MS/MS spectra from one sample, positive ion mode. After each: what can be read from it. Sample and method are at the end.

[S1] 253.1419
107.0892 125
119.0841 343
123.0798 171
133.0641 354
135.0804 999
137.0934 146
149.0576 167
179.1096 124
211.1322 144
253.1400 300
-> Tentative composition C14H21O4+. This scan alone may not settle the call. Estimated probability 0.69. Retention time: 0.5 min.
Peak assignments: m/z 123.0798 C8H11O+; m/z 133.0641 C9H9O+; m/z 135.0804 C9H11O+; m/z 211.1322 C12H19O3+; m/z 253.1400 C14H21O4+ (precursor)

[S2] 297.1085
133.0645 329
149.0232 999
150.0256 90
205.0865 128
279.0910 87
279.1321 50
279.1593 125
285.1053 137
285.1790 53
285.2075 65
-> Tentative composition C13H17N2O6+. The call may need more than this one scan. Estimated probability 0.61. Retention time: 0.5 min.
Peak assignments: m/z 133.0645 C9H9O+; m/z 149.0232 C8H5O3+; m/z 205.0865 C12H13O3+

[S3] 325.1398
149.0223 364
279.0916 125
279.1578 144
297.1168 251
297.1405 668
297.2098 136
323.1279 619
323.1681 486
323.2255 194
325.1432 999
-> No confident formula. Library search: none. Retention time: 0.5 min.

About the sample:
Organism: Mus musculus
Time: 1 year old
Material: retinal tissue
Sex: female
Method: QTOF positive mode
Title: Metabolomics Workbench ST000681 - GNPS - Retinal tissue knockout to study efflux of cholesterol (AGCA1/G1 double KO - TY and LysM cre)
Repository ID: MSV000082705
